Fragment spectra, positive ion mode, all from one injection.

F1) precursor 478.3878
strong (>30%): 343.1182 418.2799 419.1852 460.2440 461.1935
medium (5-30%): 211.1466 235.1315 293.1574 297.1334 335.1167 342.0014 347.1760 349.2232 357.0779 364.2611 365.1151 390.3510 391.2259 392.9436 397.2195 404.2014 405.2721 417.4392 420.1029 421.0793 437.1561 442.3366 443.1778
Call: Best ion formula, uncertain: C29H52NO4+. A better scan would help confirm this. Some main peaks are unassigned, so the spectrum may be mixed. Eluted at 31.3 min.

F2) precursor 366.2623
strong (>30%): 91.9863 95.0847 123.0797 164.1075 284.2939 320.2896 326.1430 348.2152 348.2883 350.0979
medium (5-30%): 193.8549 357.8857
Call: Best ion formula, uncertain: C21H36NO4+. A better scan would help confirm this. Eluted at 31.4 min.

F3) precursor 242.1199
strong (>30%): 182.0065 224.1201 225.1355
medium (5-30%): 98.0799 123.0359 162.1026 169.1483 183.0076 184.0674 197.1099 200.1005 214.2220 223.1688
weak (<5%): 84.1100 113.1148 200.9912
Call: Best ion formula, uncertain: C12H20NO2S+. A better scan would help confirm this. Some main peaks are unassigned, so the spectrum may be mixed. Eluted at 31.5 min.

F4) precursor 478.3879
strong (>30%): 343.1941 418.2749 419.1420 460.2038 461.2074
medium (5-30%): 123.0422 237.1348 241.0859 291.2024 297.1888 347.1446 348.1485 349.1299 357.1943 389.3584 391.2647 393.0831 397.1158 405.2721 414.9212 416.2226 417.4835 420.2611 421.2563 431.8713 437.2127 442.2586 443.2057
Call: Best ion formula, uncertain: C29H52NO4+. A better scan would help confirm this. Some main peaks are unassigned, so the spectrum may be mixed. Eluted at 31.6 min.

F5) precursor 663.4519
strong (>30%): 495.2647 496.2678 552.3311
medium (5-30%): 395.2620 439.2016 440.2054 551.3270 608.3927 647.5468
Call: Ion formula C42H64O4P+; adduct and structure open. Eluted at 31.6 min.

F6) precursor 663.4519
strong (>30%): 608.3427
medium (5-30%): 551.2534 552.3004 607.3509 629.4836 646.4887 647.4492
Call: Ion formula C42H64O4P+; adduct and structure open. A better scan would help confirm this. Some main peaks are unassigned, so the spectrum may be mixed. Eluted at 31.6 min.

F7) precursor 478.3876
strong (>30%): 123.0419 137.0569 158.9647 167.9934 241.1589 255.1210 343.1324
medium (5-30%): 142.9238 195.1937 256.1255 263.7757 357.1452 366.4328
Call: Best ion formula, uncertain: C29H52NO4+. A better scan would help confirm this. Eluted at 31.8 min.

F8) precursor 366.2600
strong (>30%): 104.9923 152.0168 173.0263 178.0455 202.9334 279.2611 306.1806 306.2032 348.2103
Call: Best ion formula, uncertain: C21H36NO4+. A better scan would help confirm this. Eluted at 31.8 min.

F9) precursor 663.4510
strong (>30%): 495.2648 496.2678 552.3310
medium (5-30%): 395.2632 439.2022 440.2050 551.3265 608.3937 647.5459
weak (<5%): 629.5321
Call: Ion formula C42H64O4P+; adduct and structure open. Eluted at 31.8 min.

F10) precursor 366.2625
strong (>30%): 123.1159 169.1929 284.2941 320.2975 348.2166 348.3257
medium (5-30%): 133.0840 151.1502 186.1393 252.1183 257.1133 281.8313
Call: Best ion formula, uncertain: C21H36NO4+. A better scan would help confirm this. Eluted at 32.0 min.

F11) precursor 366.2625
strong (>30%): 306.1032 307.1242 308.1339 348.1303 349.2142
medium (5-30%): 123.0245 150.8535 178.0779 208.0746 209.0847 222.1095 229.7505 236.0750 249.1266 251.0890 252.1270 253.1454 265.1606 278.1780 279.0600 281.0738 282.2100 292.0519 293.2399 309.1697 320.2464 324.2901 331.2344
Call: Best ion formula, uncertain: C21H36NO4+. A better scan would help confirm this. Some main peaks are unassigned, so the spectrum may be mixed. Eluted at 32.0 min.

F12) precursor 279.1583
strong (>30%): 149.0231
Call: Ion C16H23O4+, likely [M+H]+ of C16H22O4; structure open. Likely class: Benzene and substituted derivatives. Eluted at 32.1 min.
Assigned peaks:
149.0231 C8H5O3+
Chance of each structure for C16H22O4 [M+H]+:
Dibutyl phthalate, CCCCOC(=O)c1ccccc1C(=O)OCCCC (30%)
Octyl hydrogen phthalate, CCCCCCCCOC(=O)c1ccccc1C(=O)O (5%)
Diisobutyl phthalate, CC(C)COC(=O)c1ccccc1C(=O)OCC(C)C (5%)
none of these (60%)

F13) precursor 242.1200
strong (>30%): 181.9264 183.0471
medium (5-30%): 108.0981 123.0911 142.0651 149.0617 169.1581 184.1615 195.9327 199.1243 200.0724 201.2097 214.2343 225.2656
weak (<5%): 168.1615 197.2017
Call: Precursor loses C3H6 to 200.0724, C3H9N to 183.0471. No formula scored well. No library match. Eluted at 32.2 min.

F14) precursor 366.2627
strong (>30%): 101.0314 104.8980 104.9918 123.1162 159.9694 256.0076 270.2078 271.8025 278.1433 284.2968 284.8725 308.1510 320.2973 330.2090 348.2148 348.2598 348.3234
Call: Best ion formula, uncertain: C21H36NO4+. A better scan would help confirm this. Eluted at 32.3 min.

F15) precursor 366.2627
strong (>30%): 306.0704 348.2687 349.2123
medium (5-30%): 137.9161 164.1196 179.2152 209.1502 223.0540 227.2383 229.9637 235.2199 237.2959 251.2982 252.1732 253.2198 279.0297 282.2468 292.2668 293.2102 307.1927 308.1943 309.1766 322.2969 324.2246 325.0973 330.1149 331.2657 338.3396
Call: Best ion formula, uncertain: C21H36NO4+. A better scan would help confirm this. Some main peaks are unassigned, so the spectrum may be mixed. Eluted at 32.3 min.

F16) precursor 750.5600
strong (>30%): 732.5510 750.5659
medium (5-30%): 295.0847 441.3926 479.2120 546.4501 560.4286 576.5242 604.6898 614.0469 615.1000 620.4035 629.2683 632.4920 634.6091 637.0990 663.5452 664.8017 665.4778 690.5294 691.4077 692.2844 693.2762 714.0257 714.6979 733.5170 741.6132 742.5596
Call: Precursor loses H2O to 732.5510. Ranked ion formulas (unconfirmed): C49H72N3O3+ (score 0.12, explains 43%). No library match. Eluted at 32.3 min.

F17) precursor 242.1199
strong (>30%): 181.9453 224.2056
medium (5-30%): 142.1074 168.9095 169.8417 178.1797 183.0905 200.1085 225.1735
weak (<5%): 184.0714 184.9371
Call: Precursor loses C2H2O to 200.1085. By mass alone: 142.1074 C5H12N5+. No formula scored well. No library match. Eluted at 32.4 min.

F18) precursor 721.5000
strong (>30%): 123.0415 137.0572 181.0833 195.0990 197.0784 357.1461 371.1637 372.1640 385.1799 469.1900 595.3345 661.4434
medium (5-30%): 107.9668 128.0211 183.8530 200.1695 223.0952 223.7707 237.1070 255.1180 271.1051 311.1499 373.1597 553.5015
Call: Ranked ion formulas (unconfirmed): C40H69N2O9+ (score 0.21, explains 82%). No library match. Eluted at 32.4 min.

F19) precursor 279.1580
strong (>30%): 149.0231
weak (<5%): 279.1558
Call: Ion C16H23O4+, likely [M+H]+ of C16H22O4; structure open. Likely class: Benzene and substituted derivatives. A better scan would help confirm this. Eluted at 32.6 min.
Assigned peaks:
149.0231 C8H5O3+
Chance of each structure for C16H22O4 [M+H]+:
Dibutyl phthalate, CCCCOC(=O)c1ccccc1C(=O)OCCCC (27%)
Diisobutyl phthalate, CC(C)COC(=O)c1ccccc1C(=O)OCC(C)C (5%)
Octyl hydrogen phthalate, CCCCCCCCOC(=O)c1ccccc1C(=O)O (4%)
none of these (64%)

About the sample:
Instrument: LTQ Velos ETD
Method: lipidomics LC-MS/MS positive mode
Run type: blank
Data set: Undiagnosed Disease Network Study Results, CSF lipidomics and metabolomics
